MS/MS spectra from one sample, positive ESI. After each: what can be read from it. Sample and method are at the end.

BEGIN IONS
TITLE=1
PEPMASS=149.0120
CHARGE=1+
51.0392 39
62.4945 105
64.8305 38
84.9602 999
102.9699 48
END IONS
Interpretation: Likely calcium adduct ion: CaC3H9O4+. This scan alone may not settle the call. RT = 8.3 min Collision energy 40.

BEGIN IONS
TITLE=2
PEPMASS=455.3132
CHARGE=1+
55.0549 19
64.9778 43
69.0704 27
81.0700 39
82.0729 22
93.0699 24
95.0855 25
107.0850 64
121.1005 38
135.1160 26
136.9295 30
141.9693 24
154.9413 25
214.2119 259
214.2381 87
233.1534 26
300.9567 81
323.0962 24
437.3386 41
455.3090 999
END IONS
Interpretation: By mass alone: 95.0855 C7H11+, 93.0699 C7H9+, 81.0700 C6H9+, 69.0704 C5H9+, 55.0549 C4H7+. Formula: undetermined. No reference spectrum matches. RT = 8.3 min Collision energy 40.

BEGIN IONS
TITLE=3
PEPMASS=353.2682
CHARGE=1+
67.0549 442 C5H7+
69.0705 127 C5H9+
72.0814 197
79.0548 239 C6H7+
81.0704 618 C6H9+
90.9772 163
93.0704 279 C7H9+
95.0860 378 C7H11+
107.0860 287 C8H11+
109.1016 298 C8H13+
121.1015 261 C9H13+
123.1168 201 C9H15+
131.0855 147 C10H11+
135.1173 217 C10H15+
149.1329 138 C11H17+
217.8956 147
243.2108 162 C18H27+
261.2212 873 C18H29O+ (loss of C3H8O3)
321.2080 240
336.3254 140
339.2199 373
353.2708 999 precursor
END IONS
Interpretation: Tentatively the lipid MG 18:3 (C21H36O4, [M+H]+). RT = 8.3 min Collision energy 40.

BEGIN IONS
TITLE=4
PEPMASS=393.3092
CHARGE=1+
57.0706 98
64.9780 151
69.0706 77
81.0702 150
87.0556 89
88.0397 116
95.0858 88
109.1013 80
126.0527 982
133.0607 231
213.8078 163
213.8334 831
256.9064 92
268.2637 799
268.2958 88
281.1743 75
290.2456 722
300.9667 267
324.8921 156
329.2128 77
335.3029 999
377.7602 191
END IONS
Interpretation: By mass alone: 109.1013 C8H13+, 95.0858 C7H11+, 88.0397 C3H6NO2+, 87.0556 C3H7N2O+, 81.0702 C6H9+, 69.0706 C5H9+, 57.0706 C4H9+. Formula: undetermined. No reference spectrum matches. The spectrum may be mixed. RT = 8.3 min Collision energy 40.

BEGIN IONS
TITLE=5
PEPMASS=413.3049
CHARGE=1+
81.0702 420 C6H9+
93.0701 353 C7H9+
95.0859 435 C7H11+
97.0651 368 C6H9O+
105.0700 263 C8H9+
107.0856 352 C8H11+
109.0650 515 C7H9O+
109.1014 420 C8H13+
119.0857 291 C9H11+
121.1015 426 C9H13+
127.1114 248 C8H15O+
131.0851 263 C10H11+
133.1013 309 C10H13+
135.1166 313 C10H15+
145.1019 257 C11H13+
147.1165 296 C11H15+
159.1169 269 C12H15+
189.0167 462
300.9699 769
301.1412 999
382.2262 586
395.2917 705
END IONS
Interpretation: C27H41O3+; most likely C27H40O3 as [M+H]+. No structure assigned. The spectrum may be mixed. RT = 8.3 min Collision energy 40.

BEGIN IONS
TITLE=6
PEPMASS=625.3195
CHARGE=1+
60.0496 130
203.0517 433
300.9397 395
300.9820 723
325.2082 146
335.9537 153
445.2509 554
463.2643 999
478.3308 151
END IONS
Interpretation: Composition C30H50NaO12+; not identified further. This scan alone may not settle the call. RT = 8.3 min Collision energy 40.

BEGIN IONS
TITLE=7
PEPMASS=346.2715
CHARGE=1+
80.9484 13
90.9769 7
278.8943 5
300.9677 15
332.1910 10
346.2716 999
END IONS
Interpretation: Composition C20H37NNaO2+; not identified further. Another ion of the same compound would help confirm this. RT = 8.3 min Collision energy 40.

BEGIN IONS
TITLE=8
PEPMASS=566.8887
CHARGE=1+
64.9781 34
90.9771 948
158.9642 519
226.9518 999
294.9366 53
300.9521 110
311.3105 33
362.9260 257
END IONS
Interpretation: Reads as inorganic or metal-containing ion. RT = 8.3 min Collision energy 40.

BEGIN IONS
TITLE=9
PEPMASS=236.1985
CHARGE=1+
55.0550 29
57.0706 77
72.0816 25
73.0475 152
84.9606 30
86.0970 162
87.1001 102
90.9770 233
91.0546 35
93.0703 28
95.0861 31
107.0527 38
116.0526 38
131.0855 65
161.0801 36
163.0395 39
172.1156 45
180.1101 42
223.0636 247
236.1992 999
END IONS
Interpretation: Composition C13H27NNaO+; not identified further. Another ion of the same compound would help confirm this. RT = 8.3 min Collision energy 40.

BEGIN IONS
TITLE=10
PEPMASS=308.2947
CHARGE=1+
55.0550 75 C4H7+
57.0707 31 C4H9+
67.0549 43 C5H7+
69.0706 79 C5H9+
81.0705 75 C6H9+
83.0861 50 C6H11+
93.0701 19 C7H9+
95.0861 72 C7H11+
97.1016 32 C7H13+
98.0604 56 C5H8NO+
109.1014 37 C8H13+
112.0756 15 C6H10NO+
119.0856 16 C9H11+
121.1015 15 C9H13+
123.1168 18 C9H15+
133.1007 16 C10H13+
214.0050 17
214.0297 88
273.2580 35 C20H33+ (loss of H2O + NH3)
291.2678 58 C20H35O+ (loss of NH3)
300.9829 19
308.2949 999 precursor
END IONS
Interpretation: Composition C20H38NO+; not identified further. RT = 8.3 min Collision energy 40.

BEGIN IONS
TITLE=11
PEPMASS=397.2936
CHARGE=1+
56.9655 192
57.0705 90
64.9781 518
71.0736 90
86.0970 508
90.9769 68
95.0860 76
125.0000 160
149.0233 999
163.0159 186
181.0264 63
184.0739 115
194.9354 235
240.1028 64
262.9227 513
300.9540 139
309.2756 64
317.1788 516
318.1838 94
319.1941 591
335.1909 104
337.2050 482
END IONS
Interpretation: By mass alone: 95.0860 C7H11+, 86.0970 C5H12N+, 57.0705 C4H9+. Formula: undetermined. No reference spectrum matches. RT = 8.3 min Collision energy 40.

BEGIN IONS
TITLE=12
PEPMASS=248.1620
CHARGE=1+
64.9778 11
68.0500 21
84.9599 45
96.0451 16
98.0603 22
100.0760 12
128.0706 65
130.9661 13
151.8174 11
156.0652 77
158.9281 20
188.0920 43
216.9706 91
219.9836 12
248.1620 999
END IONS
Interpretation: By mass alone: 100.0760 C5H10NO+, 98.0603 C5H8NO+, 96.0451 C5H6NO+, 68.0500 C4H6N+. Formula: undetermined. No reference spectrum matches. The spectrum may be mixed. RT = 8.3 min Collision energy 40.

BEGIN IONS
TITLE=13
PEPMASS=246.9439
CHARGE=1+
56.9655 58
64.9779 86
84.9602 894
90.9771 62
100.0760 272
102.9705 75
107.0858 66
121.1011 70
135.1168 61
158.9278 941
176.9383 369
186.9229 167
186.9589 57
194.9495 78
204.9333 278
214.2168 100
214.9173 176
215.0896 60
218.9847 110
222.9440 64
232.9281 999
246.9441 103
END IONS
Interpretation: Reads as inorganic or metal-containing ion. The spectrum may be mixed. RT = 8.3 min Collision energy 40.

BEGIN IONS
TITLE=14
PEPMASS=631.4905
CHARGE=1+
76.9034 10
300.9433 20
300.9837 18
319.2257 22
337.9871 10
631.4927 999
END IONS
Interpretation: Composition C37H68NaO6+; not identified further. This scan alone may not settle the call. RT = 8.3 min Collision energy 40.

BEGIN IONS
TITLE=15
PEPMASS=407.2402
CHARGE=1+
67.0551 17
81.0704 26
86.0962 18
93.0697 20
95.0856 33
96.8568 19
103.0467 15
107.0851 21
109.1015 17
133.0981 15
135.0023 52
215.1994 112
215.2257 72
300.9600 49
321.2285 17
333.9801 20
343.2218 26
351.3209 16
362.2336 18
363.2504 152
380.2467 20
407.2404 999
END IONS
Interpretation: Precursor loses CO2 to 363.2504. By mass alone: 109.1015 C8H13+, 107.0851 C8H11+, 95.0856 C7H11+, 93.0697 C7H9+, 86.0962 C5H12N+, 81.0704 C6H9+, 67.0551 C5H7+. Formula: undetermined. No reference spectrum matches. RT = 8.3 min Collision energy 40.

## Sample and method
Organism: Triticum aestivum
Instrument: Thermo Q Exactive HF-X Orbitrap
Method: positive polarity, C18
Strain: Zhengmai 7698
Extract: 80% methanol
Material: grain
Sample: sample source: wheat grains; cultivar: ZM7698
Data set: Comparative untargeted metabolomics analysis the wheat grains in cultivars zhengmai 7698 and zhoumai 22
